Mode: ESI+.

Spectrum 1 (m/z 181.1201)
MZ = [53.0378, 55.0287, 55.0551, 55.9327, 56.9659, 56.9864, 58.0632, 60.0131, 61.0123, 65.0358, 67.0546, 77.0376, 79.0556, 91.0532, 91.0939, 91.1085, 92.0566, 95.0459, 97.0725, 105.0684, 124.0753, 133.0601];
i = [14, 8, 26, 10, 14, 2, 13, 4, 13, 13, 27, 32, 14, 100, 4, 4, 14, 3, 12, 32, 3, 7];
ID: Ion formula probably C11H17O2+. (p = 0.55). RT = 25.7 min.
Peaks:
- 53.0378: C4H5+
- 67.0546: C5H7+
- 77.0376: C6H5+
- 91.0532: C7H7+ (loss of C4H10O2)
- 105.0684: C8H9+ (loss of C3H8O2)

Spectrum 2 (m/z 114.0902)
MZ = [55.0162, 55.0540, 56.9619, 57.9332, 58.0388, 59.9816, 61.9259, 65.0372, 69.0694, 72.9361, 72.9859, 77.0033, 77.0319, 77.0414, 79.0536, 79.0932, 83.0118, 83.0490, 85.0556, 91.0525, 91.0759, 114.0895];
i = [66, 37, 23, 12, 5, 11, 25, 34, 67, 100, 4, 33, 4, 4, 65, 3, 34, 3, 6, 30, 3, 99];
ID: The ion is C6H12NO+. Much of the strong signal is not assigned to this ion. RT = 25.7 min

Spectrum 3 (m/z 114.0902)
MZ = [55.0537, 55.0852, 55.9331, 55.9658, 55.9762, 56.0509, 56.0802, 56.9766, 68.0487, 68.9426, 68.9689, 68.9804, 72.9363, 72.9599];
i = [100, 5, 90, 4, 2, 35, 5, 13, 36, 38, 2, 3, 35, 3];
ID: Ion C6H12NO+, likely [M+H]+ of C6H11NO; structure open. Much of the strong signal is not assigned to this ion. RT = 25.7 min

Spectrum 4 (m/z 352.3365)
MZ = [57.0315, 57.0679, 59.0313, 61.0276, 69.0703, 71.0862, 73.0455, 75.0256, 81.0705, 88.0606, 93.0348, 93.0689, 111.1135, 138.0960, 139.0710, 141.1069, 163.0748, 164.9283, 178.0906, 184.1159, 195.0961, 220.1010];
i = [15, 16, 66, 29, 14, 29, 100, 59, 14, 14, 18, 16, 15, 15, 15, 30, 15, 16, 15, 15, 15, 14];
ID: Fragments with one fitting formula: 93.0689 C7H9+, 69.0703 C5H9+, 61.0276 C2H5O2+. RT = 25.7 min

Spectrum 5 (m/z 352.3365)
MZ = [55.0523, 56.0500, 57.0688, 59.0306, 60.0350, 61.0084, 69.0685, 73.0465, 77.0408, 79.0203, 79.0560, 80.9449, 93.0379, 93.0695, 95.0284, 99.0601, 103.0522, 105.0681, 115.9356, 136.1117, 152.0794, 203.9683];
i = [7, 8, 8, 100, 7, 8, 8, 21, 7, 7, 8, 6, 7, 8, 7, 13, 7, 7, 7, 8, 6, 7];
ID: Fragments with one fitting formula: 136.1117 C9H14N+, 93.0695 C7H9+, 69.0685 C5H9+, 57.0688 C4H9+, 56.0500 C3H6N+. RT = 25.7 min

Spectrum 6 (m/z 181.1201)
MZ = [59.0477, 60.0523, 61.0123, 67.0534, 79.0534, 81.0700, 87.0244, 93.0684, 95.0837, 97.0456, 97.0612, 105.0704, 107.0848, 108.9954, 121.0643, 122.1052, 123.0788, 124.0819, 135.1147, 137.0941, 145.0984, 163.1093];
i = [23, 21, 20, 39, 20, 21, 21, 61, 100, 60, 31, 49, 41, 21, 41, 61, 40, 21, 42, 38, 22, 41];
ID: Tentatively Dihydroactinidiolide, CC1(C)CCCC2(C)OC(=O)C=C12 (C11H16O2, [M+H]+). (p = 0.56). RT = 25.8 min.
Ranked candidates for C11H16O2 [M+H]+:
- Dihydroactinidiolide, CC1(C)CCCC2(C)OC(=O)C=C12: 0.56
- not listed: 0.44
Peaks:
- 59.0477: C3H7O+
- 67.0534: C5H7+
- 79.0534: C6H7+
- 81.0700: C6H9+
- 93.0684: C7H9+ (loss of C4H8O2)
- 95.0837: C7H11+ (loss of C4H6O2)
- 107.0848: C8H11+ (loss of C3H6O2)
- 121.0643: C8H9O+ (loss of C3H8O)
- 123.0788: C8H11O+ (loss of C3H6O)
- 135.1147: C10H15+ (loss of CH2O2)
- 137.0941: C9H13O+ (loss of C2H4O)
- 163.1093: C11H15O+ (loss of H2O)

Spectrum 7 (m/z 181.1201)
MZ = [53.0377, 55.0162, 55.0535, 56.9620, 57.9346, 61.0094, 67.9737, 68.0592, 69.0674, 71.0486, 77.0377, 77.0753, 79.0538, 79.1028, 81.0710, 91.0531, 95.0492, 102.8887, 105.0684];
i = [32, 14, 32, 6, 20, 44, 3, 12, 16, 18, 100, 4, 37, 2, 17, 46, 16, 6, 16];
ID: Ion C11H17O2+, likely [M+H]+ of C11H16O2; structure open. (p = 0.87). RT = 25.8 min.
Peaks:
- 53.0377: C4H5+
- 55.0535: C4H7+
- 71.0486: C4H7O+
- 77.0377: C6H5+
- 79.0538: C6H7+
- 91.0531: C7H7+ (loss of C4H10O2)
- 95.0492: C6H7O+ (loss of C5H10O)
- 105.0684: C8H9+ (loss of C3H8O2)

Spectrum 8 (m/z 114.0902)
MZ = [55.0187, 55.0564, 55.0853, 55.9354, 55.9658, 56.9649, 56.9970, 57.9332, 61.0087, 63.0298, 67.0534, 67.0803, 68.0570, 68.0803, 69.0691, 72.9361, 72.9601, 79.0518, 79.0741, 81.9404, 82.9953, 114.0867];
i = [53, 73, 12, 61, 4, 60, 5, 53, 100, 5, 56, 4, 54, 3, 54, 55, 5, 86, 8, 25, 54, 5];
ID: Ion formula probably C6H12NO+. Much of the strong signal is not assigned to this ion. RT = 25.8 min

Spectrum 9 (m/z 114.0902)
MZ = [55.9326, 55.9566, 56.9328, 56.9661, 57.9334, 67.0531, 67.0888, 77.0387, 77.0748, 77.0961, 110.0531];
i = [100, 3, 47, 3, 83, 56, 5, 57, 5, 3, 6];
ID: Ion formula probably C6H12NO+. Much of the strong signal is not assigned to this ion. RT = 25.8 min

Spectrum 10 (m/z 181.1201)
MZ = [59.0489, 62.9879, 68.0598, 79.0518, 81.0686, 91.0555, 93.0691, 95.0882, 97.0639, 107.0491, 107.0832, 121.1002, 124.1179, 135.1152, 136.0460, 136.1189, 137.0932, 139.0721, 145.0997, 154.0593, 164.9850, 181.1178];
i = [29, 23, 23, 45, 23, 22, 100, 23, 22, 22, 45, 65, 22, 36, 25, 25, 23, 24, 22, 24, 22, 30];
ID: Tentatively Dihydroactinidiolide, CC1(C)CCCC2(C)OC(=O)C=C12 (C11H16O2, [M+H]+). RT = 25.9 min

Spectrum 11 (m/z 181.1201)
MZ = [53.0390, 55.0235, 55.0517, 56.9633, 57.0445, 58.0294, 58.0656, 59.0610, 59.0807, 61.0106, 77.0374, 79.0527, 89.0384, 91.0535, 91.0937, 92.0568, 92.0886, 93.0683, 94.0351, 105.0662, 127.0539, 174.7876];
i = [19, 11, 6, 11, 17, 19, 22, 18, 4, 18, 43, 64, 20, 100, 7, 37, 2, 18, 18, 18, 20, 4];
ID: Ion C11H17O2+, likely [M+H]+ of C11H16O2; structure open. (p = 0.73). RT = 25.9 min.
Ranked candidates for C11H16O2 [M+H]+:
- 2-Phenylpropionaldehyde dimethyl acetal, COC(OC)C(C)c1ccccc1: 0.23
- [(1R,5S,6R)-6-bicyclo[3.2.0]hept-2-enyl] butanoate, CCCC(=O)OC1CC2C=CCC21: 0.06
- not listed: 0.71
Peaks:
- 53.0390: C4H5+
- 77.0374: C6H5+
- 79.0527: C6H7+
- 89.0384: C7H5+ (loss of C4H12O2)
- 91.0535: C7H7+ (loss of C4H10O2)
- 93.0683: C7H9+ (loss of C4H8O2)

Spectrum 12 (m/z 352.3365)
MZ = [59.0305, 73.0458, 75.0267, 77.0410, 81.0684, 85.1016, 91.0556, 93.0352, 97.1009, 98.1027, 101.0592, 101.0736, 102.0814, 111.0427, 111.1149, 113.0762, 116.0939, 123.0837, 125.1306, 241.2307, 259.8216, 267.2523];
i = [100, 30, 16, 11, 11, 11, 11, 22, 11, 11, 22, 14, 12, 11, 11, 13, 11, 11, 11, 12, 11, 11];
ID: Fragments with one fitting formula: 125.1306 C9H17+, 111.1149 C8H15+, 101.0592 C5H9O2+, 97.1009 C7H13+. RT = 25.9 min

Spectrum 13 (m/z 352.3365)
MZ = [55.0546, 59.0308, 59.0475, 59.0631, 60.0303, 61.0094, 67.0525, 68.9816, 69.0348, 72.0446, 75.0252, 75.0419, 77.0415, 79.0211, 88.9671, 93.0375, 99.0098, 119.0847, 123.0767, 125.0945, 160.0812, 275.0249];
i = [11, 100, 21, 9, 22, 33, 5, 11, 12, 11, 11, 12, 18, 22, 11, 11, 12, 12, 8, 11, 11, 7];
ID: Fragments with one fitting formula: 119.0847 C9H11+, 72.0446 C3H6NO+, 55.0546 C4H7+. RT = 25.9 min

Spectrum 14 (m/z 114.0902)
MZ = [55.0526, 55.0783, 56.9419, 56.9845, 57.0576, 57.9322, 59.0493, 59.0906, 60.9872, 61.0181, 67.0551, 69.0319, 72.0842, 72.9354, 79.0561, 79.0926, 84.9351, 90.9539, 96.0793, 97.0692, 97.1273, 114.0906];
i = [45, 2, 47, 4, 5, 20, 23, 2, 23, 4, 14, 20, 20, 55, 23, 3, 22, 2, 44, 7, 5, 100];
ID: Ion C6H12NO+, likely [M+H]+ of C6H11NO; structure open. Much of the strong signal is not assigned to this ion. RT = 25.9 min

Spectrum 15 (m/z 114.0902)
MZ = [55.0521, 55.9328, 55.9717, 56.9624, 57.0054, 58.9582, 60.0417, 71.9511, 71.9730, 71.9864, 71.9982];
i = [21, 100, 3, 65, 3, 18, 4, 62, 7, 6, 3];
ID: The ion is C6H12NO+. Much of the strong signal is not assigned to this ion. RT = 25.9 min

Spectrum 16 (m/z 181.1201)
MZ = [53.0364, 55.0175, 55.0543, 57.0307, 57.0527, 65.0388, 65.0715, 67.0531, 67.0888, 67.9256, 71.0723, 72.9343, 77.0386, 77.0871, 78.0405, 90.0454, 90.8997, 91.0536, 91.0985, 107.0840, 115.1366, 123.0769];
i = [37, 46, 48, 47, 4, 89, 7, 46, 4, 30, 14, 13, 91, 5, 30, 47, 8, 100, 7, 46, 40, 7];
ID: Ion C11H17O2+, likely [M+H]+ of C11H16O2; structure open. (p = 0.78). RT = 26.0 min.
Peaks:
- 55.0175: C3H3O+
- 55.0543: C4H7+
- 65.0388: C5H5+
- 67.0531: C5H7+
- 77.0386: C6H5+
- 90.0454: C7H6+•
- 91.0536: C7H7+ (loss of C4H10O2)
- 107.0840: C8H11+ (loss of C3H6O2)

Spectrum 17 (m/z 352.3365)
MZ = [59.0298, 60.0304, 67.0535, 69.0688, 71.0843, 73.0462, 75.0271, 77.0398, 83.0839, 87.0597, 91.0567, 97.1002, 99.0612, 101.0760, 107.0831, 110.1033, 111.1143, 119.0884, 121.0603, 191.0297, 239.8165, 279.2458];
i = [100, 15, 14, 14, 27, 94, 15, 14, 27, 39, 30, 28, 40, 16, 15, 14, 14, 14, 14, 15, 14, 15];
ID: Fragments with one fitting formula: 97.1002 C7H13+, 83.0839 C6H11+, 71.0843 C5H11+, 69.0688 C5H9+, 67.0535 C5H7+. RT = 26.0 min

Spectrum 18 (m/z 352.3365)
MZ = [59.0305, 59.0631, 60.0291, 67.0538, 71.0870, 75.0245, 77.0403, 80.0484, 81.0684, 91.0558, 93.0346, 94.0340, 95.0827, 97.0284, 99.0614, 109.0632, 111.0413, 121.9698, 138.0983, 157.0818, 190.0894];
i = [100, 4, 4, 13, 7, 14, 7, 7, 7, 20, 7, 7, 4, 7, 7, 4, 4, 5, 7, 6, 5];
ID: Fragments with one fitting formula: 97.0284 C5H5O2+, 80.0484 C5H6N+, 67.0538 C5H7+. RT = 26.0 min

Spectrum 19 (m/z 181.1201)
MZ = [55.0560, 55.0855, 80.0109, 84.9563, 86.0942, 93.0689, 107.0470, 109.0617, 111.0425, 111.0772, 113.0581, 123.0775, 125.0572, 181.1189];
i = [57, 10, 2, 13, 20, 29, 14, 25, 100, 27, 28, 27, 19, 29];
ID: Ion C11H17O2+, likely [M+H]+ of C11H16O2; structure open. Much of the strong signal is not assigned to this ion. RT = 26.1 min

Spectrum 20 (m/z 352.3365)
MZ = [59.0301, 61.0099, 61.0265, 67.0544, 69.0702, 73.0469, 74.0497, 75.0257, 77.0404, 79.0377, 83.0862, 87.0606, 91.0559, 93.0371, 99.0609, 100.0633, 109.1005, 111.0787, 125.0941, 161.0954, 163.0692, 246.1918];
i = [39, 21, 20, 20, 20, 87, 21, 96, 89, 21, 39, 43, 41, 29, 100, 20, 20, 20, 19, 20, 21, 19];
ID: Fragments with one fitting formula: 109.1005 C8H13+, 79.0377 C2H7O3+, 69.0702 C5H9+, 67.0544 C5H7+. RT = 26.1 min

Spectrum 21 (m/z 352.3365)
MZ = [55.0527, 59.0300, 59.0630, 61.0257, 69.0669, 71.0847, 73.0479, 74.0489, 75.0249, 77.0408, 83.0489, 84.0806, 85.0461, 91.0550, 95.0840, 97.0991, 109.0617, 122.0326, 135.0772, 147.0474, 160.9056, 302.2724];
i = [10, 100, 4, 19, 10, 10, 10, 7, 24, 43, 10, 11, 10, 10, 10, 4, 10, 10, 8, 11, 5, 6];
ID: Fragments with one fitting formula: 95.0840 C7H11+, 84.0806 C5H10N+, 83.0489 C5H7O+, 71.0847 C5H11+, 55.0527 C4H7+. RT = 26.1 min

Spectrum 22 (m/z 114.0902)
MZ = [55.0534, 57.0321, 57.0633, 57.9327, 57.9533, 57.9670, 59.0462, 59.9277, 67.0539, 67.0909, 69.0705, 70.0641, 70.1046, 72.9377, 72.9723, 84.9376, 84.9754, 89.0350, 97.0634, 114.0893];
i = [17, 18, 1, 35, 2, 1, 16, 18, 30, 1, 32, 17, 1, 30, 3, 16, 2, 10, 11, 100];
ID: Ion C6H12NO+, likely [M+H]+ of C6H11NO; structure open. RT = 26.1 min

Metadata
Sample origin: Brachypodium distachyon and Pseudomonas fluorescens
Mass spectrometer: 6520 Quadrupole Time-of-Flight LC/MS
Sample metadata: strain: Bd21 and SBW25; material: plant growth solution
Dataset: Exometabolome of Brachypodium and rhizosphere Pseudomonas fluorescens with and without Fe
